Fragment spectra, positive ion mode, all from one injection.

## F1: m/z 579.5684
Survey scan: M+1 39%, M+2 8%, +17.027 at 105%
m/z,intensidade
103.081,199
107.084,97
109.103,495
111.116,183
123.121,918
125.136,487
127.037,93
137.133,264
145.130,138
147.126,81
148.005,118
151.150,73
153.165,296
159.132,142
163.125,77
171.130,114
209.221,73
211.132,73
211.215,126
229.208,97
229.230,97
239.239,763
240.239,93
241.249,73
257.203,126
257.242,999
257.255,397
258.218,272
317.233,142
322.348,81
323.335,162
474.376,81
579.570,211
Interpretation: Tentative composition C38H75O3+. Another ion of the same compound would help confirm this. Much of the strong signal is not assigned to this ion. Observed at 6.8 min. Energy setting: 20.

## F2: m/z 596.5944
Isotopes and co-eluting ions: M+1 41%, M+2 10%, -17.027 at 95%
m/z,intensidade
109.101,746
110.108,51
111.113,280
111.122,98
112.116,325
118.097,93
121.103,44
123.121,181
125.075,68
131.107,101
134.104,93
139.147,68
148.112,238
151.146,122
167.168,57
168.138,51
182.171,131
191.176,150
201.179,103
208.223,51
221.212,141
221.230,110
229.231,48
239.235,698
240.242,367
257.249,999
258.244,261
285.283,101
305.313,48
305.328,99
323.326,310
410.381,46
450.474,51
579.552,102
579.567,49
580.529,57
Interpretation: Tentative composition C38H78NO3+. This scan alone may not settle the call. Much of the strong signal is not assigned to this ion. Observed at 6.8 min. Energy setting: 20.

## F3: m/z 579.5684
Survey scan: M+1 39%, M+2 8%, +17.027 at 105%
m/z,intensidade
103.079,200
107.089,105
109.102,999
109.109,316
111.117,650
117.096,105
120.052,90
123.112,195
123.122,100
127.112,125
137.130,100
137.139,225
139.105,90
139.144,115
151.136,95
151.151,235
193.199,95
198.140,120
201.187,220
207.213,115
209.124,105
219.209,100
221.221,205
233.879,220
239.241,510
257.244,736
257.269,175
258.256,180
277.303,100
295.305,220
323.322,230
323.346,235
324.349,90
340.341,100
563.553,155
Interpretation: Tentative composition C38H75O3+. Another ion of the same compound would help confirm this. Much of the strong signal is not assigned to this ion. Observed at 6.8 min. Energy setting: 20.

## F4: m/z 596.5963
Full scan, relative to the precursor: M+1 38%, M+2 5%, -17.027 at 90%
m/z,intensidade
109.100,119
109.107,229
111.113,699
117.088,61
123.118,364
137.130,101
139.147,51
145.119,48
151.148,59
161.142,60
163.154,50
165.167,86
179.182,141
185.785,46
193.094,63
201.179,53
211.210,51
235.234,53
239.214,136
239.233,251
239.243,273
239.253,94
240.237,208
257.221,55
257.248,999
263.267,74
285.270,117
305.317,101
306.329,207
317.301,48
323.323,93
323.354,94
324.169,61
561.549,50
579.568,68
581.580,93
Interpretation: Tentative composition C38H78NO3+. Much of the strong signal is not assigned to this ion. Observed at 6.8 min. Energy setting: 20.

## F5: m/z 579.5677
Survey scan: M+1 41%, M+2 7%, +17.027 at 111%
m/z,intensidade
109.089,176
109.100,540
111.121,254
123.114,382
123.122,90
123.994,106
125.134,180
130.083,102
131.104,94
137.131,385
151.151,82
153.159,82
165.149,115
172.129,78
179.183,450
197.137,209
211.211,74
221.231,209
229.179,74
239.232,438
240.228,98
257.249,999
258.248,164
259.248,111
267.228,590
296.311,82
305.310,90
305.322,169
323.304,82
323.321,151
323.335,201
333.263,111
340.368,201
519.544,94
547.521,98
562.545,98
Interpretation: Tentative composition C38H75O3+. Another ion of the same compound would help confirm this. Much of the strong signal is not assigned to this ion. Observed at 6.8 min. Energy setting: 20.

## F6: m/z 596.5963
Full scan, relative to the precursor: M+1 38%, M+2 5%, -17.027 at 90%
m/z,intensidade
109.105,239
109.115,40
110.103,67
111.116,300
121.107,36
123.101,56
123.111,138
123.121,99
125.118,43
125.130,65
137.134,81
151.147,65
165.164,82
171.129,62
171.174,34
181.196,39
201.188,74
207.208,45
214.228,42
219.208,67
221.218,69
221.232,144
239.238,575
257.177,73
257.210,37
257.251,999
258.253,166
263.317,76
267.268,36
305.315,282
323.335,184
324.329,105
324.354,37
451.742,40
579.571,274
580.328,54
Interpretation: Tentative composition C38H78NO3+. This scan alone may not settle the call. Much of the strong signal is not assigned to this ion. Observed at 6.8 min. Energy setting: 20.

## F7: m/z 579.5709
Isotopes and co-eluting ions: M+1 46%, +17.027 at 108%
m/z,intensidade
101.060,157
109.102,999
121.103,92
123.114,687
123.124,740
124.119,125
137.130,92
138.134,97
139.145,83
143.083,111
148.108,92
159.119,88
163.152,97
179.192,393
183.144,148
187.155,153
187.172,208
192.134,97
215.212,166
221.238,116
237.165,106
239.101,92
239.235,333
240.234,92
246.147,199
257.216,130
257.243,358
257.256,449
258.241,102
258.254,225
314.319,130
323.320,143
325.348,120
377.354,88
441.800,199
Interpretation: Tentative composition C38H75O3+. Another ion of the same compound would help confirm this. Much of the strong signal is not assigned to this ion. Observed at 6.8 min. Energy setting: 20.

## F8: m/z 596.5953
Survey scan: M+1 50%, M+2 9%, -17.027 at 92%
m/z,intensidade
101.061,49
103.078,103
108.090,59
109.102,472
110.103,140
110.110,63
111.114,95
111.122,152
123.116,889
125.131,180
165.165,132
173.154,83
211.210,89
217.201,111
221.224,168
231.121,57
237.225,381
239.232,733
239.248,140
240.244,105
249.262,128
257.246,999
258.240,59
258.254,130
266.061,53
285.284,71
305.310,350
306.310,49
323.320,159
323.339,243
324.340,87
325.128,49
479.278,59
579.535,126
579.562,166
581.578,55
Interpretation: Tentative composition C38H78NO3+. This scan alone may not settle the call. Observed at 6.8 min. Energy setting: 20.
Peak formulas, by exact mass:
- 101.061 C5H9O2+
- 109.102 C8H13+
- 123.116 C9H15+
- 125.131 C9H17+
- 173.154 C10H21O2+
- 257.246 C16H33O2+

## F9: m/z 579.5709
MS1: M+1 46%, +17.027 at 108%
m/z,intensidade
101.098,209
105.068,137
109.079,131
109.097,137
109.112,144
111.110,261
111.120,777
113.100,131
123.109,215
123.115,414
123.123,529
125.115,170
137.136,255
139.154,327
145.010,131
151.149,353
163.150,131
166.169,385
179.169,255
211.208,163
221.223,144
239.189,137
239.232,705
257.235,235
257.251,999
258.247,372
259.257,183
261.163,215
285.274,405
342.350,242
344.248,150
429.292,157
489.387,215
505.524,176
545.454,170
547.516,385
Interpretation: Tentative composition C38H75O3+. Another ion of the same compound would help confirm this. Much of the strong signal is not assigned to this ion. Observed at 6.8 min. Energy setting: 20.

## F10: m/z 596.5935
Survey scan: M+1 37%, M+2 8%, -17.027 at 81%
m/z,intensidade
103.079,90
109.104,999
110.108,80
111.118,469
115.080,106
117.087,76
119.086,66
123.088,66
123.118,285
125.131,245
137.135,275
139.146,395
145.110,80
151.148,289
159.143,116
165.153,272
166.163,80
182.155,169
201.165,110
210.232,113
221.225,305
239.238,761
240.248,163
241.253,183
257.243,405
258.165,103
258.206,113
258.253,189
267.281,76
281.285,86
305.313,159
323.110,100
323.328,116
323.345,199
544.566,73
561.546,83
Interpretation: Tentative composition C38H78NO3+. This scan alone may not settle the call. Much of the strong signal is not assigned to this ion. Observed at 6.9 min. Energy setting: 20.

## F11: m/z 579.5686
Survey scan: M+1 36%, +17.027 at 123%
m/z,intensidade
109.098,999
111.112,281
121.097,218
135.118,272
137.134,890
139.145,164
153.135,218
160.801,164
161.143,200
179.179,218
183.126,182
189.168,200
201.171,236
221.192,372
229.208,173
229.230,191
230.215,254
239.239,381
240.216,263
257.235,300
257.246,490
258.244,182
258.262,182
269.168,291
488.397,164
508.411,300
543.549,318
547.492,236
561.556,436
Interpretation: Tentative composition C38H75O3+. Another ion of the same compound would help confirm this. Much of the strong signal is not assigned to this ion. Observed at 6.9 min. Energy setting: 20.

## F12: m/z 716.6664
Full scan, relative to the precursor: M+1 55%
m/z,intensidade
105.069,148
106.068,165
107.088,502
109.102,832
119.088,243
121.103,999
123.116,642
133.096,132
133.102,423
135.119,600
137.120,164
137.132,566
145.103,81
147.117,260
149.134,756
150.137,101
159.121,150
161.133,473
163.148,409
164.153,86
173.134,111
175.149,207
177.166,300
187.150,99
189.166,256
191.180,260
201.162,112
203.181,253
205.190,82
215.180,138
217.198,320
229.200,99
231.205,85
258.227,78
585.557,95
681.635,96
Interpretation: Likely formula C50H82O ([M+NH4]+, ion C50H86NO+). Observed at 6.9 min. Energy setting: 20.

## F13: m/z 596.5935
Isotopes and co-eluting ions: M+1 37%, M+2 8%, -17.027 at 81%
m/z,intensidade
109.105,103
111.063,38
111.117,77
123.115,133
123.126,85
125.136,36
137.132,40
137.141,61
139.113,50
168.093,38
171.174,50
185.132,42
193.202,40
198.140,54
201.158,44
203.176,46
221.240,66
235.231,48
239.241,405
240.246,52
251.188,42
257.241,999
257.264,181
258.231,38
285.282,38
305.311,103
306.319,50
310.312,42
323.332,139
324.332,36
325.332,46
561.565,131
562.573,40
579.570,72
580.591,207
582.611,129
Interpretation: Tentative composition C38H78NO3+. This scan alone may not settle the call. Much of the strong signal is not assigned to this ion. Observed at 6.9 min. Energy setting: 20.

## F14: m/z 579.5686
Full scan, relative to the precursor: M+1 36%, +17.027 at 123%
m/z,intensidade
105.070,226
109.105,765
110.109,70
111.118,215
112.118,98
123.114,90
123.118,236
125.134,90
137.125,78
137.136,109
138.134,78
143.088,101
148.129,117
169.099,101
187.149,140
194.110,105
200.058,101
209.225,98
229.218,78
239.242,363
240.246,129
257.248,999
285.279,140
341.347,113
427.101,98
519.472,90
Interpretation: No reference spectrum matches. No confident formula. Low-mass fragments fit 111.118 C8H15+, 105.070 C8H9+. Observed at 6.9 min. Energy setting: 20.

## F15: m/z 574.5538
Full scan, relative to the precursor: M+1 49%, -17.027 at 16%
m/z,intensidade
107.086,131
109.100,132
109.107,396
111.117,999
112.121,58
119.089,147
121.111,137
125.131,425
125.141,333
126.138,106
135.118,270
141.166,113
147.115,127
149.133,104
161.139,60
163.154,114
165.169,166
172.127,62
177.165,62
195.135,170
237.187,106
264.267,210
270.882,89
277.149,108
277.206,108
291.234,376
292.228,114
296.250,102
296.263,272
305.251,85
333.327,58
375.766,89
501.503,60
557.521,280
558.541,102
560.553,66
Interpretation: Tentative composition C38H72NO2+. Observed at 6.9 min. Energy setting: 20.

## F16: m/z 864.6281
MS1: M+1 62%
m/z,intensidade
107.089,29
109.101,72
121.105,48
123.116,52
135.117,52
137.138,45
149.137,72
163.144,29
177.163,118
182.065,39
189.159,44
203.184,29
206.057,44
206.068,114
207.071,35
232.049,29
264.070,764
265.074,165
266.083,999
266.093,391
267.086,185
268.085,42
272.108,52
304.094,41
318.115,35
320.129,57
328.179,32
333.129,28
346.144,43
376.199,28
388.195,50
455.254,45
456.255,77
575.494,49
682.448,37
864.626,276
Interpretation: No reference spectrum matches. No confident formula. Low-mass fragments fit 109.101 C8H13+. Observed at 6.9 min. Energy setting: 20.

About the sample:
Listed for the study as a whole: Arabidopsis thaliana, Oryza sativa, Solanum melongena, blank sample
MS platform: Waters XEVO-G2QTOF
Study: A lipidome atlas in MS-DIAL 4 (Plants study)
